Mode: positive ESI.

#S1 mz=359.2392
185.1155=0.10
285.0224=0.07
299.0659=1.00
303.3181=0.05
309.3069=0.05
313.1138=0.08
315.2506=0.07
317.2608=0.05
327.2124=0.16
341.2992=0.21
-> Reads as siloxane background ion. A better scan would help confirm this. Confidence 0.93. Observed at 714 s.

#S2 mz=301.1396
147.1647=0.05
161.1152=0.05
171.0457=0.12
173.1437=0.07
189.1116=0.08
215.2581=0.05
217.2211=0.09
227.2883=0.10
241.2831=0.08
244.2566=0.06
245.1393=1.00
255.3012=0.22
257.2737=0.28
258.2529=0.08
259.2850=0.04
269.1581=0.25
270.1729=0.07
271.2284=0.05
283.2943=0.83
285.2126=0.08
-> Ion formula probably C16H22NaO4+. This ion alone may not settle the call. Much of the strong signal is not assigned to this ion. Observed at 715 s.

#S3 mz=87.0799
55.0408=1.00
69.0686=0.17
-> The ion is C5H11O+. A better scan would help confirm this. Much of the strong signal is not assigned to this ion. Observed at 715 s.

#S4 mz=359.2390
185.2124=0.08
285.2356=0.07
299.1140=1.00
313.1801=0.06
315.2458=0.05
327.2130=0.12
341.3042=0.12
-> Reads as siloxane background ion. A better scan would help confirm this. Confidence 0.93. Observed at 715 s.

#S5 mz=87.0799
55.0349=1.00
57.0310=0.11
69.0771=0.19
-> Ion formula probably C5H11O+. A better scan would help confirm this. Much of the strong signal is not assigned to this ion. Observed at 716 s.

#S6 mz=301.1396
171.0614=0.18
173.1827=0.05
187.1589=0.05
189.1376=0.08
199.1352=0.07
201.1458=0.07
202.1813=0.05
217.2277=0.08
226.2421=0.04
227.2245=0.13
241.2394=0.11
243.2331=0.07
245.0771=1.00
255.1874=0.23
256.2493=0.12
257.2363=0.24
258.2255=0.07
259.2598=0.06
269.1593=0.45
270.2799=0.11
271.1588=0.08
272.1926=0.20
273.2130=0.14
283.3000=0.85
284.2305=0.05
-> Ion formula probably C16H22NaO4+. This ion alone may not settle the call. Much of the strong signal is not assigned to this ion. Observed at 716 s.

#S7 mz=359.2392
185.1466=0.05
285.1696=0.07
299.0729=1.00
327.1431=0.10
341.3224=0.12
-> Reads as siloxane background ion. A better scan would help confirm this. Confidence 0.93. Observed at 716 s.

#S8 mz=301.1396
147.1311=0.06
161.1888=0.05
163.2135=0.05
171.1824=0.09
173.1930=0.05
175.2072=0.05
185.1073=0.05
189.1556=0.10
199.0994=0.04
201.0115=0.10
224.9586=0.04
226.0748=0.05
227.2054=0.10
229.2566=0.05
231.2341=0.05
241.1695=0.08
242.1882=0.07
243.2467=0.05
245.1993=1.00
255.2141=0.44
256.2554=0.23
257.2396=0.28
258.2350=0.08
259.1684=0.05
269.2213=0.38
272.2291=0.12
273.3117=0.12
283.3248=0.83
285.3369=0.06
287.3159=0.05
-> The ion is C16H22NaO4+. This ion alone may not settle the call. Much of the strong signal is not assigned to this ion. Observed at 717 s.

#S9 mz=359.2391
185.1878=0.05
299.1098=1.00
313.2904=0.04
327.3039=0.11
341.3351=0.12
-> Reads as siloxane background ion. A better scan would help confirm this. Confidence 0.93. Observed at 717 s.

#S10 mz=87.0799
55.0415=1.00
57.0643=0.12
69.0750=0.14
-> The ion is C5H11O+. A better scan would help confirm this. Much of the strong signal is not assigned to this ion. Observed at 718 s.

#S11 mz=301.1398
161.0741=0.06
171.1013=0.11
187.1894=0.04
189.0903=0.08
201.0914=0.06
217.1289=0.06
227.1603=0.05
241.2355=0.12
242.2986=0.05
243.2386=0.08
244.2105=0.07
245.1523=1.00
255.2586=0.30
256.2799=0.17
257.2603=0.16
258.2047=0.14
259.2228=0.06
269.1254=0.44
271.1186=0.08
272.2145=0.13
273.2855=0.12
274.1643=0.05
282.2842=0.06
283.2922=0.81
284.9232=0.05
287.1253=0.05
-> The ion is C16H22NaO4+. This ion alone may not settle the call. Much of the strong signal is not assigned to this ion. Observed at 718 s.

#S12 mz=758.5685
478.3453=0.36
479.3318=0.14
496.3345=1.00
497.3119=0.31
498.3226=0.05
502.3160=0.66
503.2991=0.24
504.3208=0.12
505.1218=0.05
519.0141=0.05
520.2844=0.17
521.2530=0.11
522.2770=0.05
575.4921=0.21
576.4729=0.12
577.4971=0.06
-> Ion formula probably C42H81NO8P+. A better scan would help confirm this. Confidence 0.67. Observed at 718 s.
Assigned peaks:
498.3226 C23H49NO8P+

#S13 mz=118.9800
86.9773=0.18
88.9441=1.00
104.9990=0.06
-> Reads as inorganic or metal-containing ion. A better scan would help confirm this. Confidence 0.78. Observed at 718 s.

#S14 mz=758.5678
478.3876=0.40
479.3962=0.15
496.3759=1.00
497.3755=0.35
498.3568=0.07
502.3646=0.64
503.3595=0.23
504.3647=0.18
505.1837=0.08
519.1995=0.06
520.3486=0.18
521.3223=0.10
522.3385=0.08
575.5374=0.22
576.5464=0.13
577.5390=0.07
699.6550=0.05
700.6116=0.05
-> Ion formula probably C42H81NO8P+. A better scan would help confirm this. Confidence 0.60. Observed at 719 s.
Assigned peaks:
478.3876 C29H52NO4+
496.3759 C25H55NO6P+
497.3755 C29H54O4P+
498.3568 C24H53NO7P+
502.3646 C27H53NO5P+
521.3223 C26H50O8P+
575.5374 C38H71O3+

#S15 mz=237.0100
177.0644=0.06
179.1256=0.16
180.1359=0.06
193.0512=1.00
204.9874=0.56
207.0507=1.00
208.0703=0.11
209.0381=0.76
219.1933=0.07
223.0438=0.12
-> Reads as inorganic or metal-containing ion. A better scan would help confirm this. Confidence 0.61. Observed at 719 s.

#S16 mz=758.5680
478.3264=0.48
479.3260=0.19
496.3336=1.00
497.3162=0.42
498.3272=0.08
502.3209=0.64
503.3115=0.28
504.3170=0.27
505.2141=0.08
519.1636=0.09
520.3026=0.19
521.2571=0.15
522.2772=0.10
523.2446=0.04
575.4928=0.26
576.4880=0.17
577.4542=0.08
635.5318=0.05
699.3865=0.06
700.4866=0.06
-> Ion formula probably C42H81NO8P+. A better scan would help confirm this. Confidence 0.60. Observed at 720 s.
Assigned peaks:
478.3264 C24H49NO6P+
503.3115 C26H48O7P+
520.3026 C25H47NO8P+
700.4866 C38H71NO8P+ (C4H10 lost)

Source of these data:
Organism or sample type: Homo sapiens
Acquired on: LTQ Orbitrap Velos (Thermo Scientific)
Study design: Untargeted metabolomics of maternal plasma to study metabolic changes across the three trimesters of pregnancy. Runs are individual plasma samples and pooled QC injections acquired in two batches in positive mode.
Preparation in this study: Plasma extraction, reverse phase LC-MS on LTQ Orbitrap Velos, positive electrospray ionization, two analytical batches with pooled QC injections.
Sample: material: maternal plasma
Dataset: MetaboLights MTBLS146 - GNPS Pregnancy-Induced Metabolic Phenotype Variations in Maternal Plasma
